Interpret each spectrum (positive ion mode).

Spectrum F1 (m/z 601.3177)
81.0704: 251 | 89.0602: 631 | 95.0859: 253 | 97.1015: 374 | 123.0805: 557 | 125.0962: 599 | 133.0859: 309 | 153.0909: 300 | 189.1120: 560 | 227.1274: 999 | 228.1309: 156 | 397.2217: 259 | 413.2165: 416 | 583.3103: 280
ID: Neutral losses: H2O to 583.3103. Ion C30H49O12+, likely [M+H]+ of C30H48O12; structure open. This scan alone may not settle the call. Confidence 0.83. Retention 4.8 min.

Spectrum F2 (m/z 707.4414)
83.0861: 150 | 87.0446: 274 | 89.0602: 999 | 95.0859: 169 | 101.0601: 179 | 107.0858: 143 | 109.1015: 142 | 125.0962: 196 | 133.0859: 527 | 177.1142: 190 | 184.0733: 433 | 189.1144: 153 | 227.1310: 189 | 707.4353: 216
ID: Low-mass fragments fit 125.0962 C8H13O+, 101.0601 C5H9O2+, 95.0859 C7H11+, 89.0602 C4H9O2+, 87.0446 C4H7O2+. Formula: undetermined. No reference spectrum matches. Retention 4.9 min.

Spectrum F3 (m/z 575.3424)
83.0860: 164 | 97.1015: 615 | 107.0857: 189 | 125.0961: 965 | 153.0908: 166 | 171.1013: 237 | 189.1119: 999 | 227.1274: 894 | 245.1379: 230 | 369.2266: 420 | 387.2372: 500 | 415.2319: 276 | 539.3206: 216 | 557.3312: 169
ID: Neutral losses: H2O to 557.3312, 2 H2O to 539.3206. Peaks explained: 227.1274 C12H19O4+, 189.1119 C9H17O4+, 125.0961 C8H13O+, 97.1015 C7H13+. Best ion formula, uncertain: C29H51O11+. Retention 4.8 min.

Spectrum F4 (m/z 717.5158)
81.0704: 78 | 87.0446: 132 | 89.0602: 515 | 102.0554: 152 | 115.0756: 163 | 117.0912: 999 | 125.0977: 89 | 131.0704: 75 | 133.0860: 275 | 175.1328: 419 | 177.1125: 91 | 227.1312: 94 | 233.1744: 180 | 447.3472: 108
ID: Low-mass fragments fit 117.0912 C6H13O2+, 115.0756 C6H11O2+, 102.0554 C4H8NO2+, 89.0602 C4H9O2+, 87.0446 C4H7O2+. Tentative formulas, best first: C38H74N2O8P+ (93% of fragment height). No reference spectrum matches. Retention 4.8 min.

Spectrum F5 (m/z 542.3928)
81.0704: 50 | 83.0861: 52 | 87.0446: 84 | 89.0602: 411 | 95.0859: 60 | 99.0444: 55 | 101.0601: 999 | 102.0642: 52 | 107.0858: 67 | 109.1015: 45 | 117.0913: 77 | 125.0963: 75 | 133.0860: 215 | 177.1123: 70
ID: Low-mass fragments fit 125.0963 C8H13O+, 117.0913 C6H13O2+, 101.0601 C5H9O2+, 89.0602 C4H9O2+, 87.0446 C4H7O2+. Formula: undetermined. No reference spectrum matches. Retention 4.8 min.

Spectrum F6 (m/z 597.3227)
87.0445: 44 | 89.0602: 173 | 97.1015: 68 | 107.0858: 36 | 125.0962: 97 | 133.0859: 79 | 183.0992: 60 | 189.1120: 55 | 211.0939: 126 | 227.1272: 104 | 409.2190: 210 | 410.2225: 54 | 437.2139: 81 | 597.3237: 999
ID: Best ion formula, uncertain: C29H50NaO11+. Retention 4.8 min.

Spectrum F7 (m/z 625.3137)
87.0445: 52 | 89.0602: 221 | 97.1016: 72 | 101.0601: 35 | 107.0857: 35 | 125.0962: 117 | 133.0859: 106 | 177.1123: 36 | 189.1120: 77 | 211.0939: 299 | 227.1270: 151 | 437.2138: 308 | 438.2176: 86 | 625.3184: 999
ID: Low-mass fragments fit 125.0962 C8H13O+, 107.0857 C8H11+, 97.1016 C7H13+, 89.0602 C4H9O2+, 87.0445 C4H7O2+. Formula: undetermined. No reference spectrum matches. Retention 4.9 min.

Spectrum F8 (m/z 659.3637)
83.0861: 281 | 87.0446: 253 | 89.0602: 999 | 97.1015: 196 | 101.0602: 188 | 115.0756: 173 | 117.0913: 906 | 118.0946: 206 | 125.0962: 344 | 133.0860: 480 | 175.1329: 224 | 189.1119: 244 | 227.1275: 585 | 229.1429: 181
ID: Best ion formula, uncertain: C31H56NaO13+. The call may need more than this one scan. Confidence 0.67. Retention 4.8 min.

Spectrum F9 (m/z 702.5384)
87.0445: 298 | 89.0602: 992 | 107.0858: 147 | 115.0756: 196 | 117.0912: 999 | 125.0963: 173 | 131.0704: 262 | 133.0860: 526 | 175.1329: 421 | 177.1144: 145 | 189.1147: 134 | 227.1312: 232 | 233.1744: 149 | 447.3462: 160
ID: Low-mass fragments fit 131.0704 C6H11O3+, 117.0912 C6H13O2+, 115.0756 C6H11O2+, 89.0602 C4H9O2+, 87.0445 C4H7O2+. Formula: undetermined. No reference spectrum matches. Retention 4.8 min.

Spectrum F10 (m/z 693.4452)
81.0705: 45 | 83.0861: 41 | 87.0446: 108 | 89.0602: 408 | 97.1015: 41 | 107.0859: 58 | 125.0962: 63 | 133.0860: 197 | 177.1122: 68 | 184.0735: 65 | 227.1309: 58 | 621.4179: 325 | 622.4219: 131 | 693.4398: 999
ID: Low-mass fragments fit 125.0962 C8H13O+, 107.0859 C8H11+, 89.0602 C4H9O2+, 87.0446 C4H7O2+, 81.0705 C6H9+. Formula: undetermined. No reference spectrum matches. Retention 4.8 min.

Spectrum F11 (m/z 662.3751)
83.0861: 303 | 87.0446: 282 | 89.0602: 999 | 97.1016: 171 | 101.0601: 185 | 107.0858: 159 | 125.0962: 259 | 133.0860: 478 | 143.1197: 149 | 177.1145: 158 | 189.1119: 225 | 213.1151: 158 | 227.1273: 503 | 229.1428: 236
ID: Low-mass fragments fit 125.0962 C8H13O+, 101.0601 C5H9O2+, 89.0602 C4H9O2+, 87.0446 C4H7O2+, 83.0861 C6H11+. Tentative formulas, best first: C32H56NO13+ (96% of fragment height). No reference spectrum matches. Retention 4.8 min.

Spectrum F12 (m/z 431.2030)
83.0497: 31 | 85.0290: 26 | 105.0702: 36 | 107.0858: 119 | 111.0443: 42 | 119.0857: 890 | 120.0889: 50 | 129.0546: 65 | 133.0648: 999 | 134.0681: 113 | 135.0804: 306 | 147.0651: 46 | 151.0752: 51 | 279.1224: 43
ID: Best ion formula, uncertain: C22H32NaO7+. This ion alone may not settle the call. Confidence 0.63. Retention 4.8 min.

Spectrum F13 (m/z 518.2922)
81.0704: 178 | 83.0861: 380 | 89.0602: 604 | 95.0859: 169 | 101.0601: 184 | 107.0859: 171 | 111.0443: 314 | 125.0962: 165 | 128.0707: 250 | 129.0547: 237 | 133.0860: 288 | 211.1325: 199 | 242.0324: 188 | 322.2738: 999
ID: Low-mass fragments fit 129.0547 C6H9O3+, 128.0707 C6H10NO2+, 111.0443 C6H7O2+, 89.0602 C4H9O2+, 83.0861 C6H11+. Formula: undetermined. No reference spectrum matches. Retention 4.8 min.

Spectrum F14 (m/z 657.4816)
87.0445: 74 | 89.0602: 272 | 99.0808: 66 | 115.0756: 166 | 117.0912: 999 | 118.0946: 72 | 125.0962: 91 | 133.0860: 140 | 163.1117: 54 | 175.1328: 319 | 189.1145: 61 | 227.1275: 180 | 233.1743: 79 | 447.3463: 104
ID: [M+H]+ of C33H68O12, probably PPG (11), CC(O)COC(C)COC(C)COC(C)COC(C)COC(C)COC(C)COC(C)COC(C)COC(C)COC(C)CO. This scan alone may not settle the call. Confidence 0.72. Retention 4.8 min.
Chance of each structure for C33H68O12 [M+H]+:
  0.72 PPG (11), CC(O)COC(C)COC(C)COC(C)COC(C)COC(C)COC(C)COC(C)COC(C)COC(C)COC(C)CO
  0.28 something else

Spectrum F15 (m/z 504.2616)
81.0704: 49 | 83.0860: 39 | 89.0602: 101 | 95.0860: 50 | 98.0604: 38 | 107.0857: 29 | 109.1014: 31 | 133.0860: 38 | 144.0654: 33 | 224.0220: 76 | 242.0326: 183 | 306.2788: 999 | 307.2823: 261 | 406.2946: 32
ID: Peaks explained: 306.2788 C20H36NO+, 242.0326 C6H12NO7S+. Best ion formula, uncertain: C24H42NO8S+. Confidence 0.56. Retention 4.8 min.
Chance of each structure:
  0.20 CCCCCCCCCCCCCC=CC=CC(=O)NCCOC(=O)CC(C(=O)O)S(=O)(=O)O as [M+H]+
  0.03 CCCCCCC(O)CC=CCCCCCCCC(=O)NCCOC(=O)C(CC(=O)O)S(=O)(=O)O as [M+H-H2O]+
  0.77 something else

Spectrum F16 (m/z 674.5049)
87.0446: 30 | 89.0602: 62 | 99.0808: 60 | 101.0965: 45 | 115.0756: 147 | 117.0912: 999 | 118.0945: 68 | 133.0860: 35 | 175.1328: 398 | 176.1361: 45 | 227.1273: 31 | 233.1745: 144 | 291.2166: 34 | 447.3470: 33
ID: Main product ions: 233.1745 C12H25O4+, 175.1328 C9H19O3+, 117.0912 C6H13O2+, 115.0756 C6H11O2+. [M+NH4]+ of C33H68O12, probably PPG (11), CC(O)COC(C)COC(C)COC(C)COC(C)COC(C)COC(C)COC(C)COC(C)COC(C)COC(C)CO. Likely class: Organooxygen compounds. Confidence 0.71. Retention 4.8 min.
Chance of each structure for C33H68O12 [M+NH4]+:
  0.71 PPG (11), CC(O)COC(C)COC(C)COC(C)COC(C)COC(C)COC(C)COC(C)COC(C)COC(C)COC(C)CO
  0.29 something else

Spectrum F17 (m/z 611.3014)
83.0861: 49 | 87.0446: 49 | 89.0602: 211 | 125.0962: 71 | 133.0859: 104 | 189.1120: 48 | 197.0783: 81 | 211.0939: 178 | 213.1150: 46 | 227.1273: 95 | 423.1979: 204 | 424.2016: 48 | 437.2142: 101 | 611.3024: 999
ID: Fragments: 423.1979 C20H32NaO8+, 211.0939 C9H16NaO4+, 89.0602 C4H9O2+. Best ion formula, uncertain: C29H48NaO12+. Retention 4.8 min.

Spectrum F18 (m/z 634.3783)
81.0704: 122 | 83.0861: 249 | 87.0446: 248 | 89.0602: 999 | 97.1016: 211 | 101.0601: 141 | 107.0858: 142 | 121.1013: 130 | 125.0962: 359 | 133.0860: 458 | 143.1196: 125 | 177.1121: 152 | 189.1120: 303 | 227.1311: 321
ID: Best ion formula, uncertain: C31H56NO12+. This scan alone may not settle the call. Confidence 0.70. Retention 4.9 min.

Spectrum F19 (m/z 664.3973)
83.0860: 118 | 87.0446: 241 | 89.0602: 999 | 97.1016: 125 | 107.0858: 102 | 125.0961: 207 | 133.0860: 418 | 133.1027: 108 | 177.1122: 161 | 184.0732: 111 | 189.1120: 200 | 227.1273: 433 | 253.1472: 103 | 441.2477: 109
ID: Low-mass fragments fit 125.0961 C8H13O+, 97.1016 C7H13+, 89.0602 C4H9O2+, 87.0446 C4H7O2+, 83.0860 C6H11+. Formula: undetermined. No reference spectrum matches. Retention 4.8 min.

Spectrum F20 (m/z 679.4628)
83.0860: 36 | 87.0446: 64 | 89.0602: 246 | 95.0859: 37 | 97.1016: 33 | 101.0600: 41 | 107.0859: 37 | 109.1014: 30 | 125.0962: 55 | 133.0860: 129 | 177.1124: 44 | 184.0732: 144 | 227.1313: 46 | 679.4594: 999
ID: Low-mass fragments fit 125.0962 C8H13O+, 107.0859 C8H11+, 101.0600 C5H9O2+, 89.0602 C4H9O2+, 87.0446 C4H7O2+. Formula: undetermined. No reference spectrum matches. Retention 4.9 min.

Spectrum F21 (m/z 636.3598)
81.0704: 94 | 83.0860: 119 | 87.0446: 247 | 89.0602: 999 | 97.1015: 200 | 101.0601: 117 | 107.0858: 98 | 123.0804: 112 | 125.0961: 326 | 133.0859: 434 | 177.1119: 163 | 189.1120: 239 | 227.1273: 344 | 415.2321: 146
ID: Peaks explained: 227.1273 C12H19O4+, 89.0602 C4H9O2+. Best ion formula, uncertain: C30H54NO13+. Retention 4.8 min.

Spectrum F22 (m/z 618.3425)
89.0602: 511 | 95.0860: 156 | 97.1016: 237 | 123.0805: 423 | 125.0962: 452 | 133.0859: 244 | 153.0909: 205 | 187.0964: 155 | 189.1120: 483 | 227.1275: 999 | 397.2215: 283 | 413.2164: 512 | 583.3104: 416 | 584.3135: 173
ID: Low-mass fragments fit 125.0962 C8H13O+, 123.0805 C8H11O+, 97.1016 C7H13+, 95.0860 C7H11+, 89.0602 C4H9O2+. Formula: undetermined. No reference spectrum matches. Retention 4.8 min.

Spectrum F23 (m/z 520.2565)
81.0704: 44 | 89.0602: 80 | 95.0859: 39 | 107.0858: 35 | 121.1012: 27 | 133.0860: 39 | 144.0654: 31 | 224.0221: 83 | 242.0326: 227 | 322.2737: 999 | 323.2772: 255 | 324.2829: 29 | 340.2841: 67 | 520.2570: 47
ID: Low-mass fragments fit 89.0602 C4H9O2+. Tentative formulas, best first: C24H42NO9S+ (97% of fragment height). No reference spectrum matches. Retention 4.9 min.

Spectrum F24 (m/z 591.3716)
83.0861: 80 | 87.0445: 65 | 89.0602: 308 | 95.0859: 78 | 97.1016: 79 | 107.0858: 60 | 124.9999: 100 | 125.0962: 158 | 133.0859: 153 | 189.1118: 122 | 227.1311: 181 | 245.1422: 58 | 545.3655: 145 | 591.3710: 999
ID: Neutral losses: CH2O2 to 545.3655. Low-mass fragments fit 125.0962 C8H13O+, 97.1016 C7H13+, 95.0859 C7H11+, 89.0602 C4H9O2+, 83.0861 C6H11+. Formula: undetermined. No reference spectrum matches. Retention 4.9 min.

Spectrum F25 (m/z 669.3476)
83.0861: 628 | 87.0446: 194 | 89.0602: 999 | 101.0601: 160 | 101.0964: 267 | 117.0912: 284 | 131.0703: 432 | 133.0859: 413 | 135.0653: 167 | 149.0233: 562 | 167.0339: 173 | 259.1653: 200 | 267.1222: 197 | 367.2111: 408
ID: Low-mass fragments fit 131.0703 C6H11O3+, 117.0912 C6H13O2+, 101.0964 C6H13O+, 89.0602 C4H9O2+, 83.0861 C6H11+. Formula: undetermined. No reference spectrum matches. Retention 4.8 min.

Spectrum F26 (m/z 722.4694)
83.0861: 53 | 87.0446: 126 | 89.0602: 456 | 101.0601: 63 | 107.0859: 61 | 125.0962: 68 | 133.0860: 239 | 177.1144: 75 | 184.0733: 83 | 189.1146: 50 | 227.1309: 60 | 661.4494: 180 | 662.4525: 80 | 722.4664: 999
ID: Low-mass fragments fit 125.0962 C8H13O+, 107.0859 C8H11+, 101.0601 C5H9O2+, 89.0602 C4H9O2+, 87.0446 C4H7O2+. Tentative formulas, best first: C36H68NO13+ (95% of fragment height). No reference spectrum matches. Retention 4.8 min.

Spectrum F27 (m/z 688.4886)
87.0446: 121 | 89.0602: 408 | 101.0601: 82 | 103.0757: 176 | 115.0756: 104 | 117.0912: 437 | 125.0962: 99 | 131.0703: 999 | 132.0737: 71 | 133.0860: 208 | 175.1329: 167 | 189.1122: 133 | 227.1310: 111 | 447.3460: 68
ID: Low-mass fragments fit 131.0703 C6H11O3+, 117.0912 C6H13O2+, 103.0757 C5H11O2+, 89.0602 C4H9O2+, 87.0446 C4H7O2+. Tentative formulas, best first: C37H71NO8P+ (96% of fragment height). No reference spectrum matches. Retention 4.9 min.

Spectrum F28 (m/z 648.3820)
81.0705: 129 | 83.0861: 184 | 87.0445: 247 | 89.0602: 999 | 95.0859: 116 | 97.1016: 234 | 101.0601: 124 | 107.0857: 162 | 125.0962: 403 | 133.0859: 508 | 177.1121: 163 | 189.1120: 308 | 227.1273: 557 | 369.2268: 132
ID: Low-mass fragments fit 125.0962 C8H13O+, 97.1016 C7H13+, 89.0602 C4H9O2+, 87.0445 C4H7O2+, 83.0861 C6H11+. Formula: undetermined. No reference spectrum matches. Retention 4.8 min.

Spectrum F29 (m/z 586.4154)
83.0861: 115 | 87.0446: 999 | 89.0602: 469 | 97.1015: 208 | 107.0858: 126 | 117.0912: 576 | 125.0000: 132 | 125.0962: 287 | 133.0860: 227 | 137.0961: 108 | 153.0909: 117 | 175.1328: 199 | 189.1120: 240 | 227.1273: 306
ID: Main product ions: 227.1273 C12H19O4+, 117.0912 C6H13O2+, 89.0602 C4H9O2+, 87.0446 C4H7O2+. Best ion formula, uncertain: C28H60NO11+. Confidence 0.59. Retention 4.9 min.

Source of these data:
Sample origin: Homo sapiens
Acquired on: Q Exactive
Preparation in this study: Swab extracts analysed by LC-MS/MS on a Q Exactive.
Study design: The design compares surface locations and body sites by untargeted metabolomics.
Material: skin swab
Title: MS Human habitat Group 3
Repository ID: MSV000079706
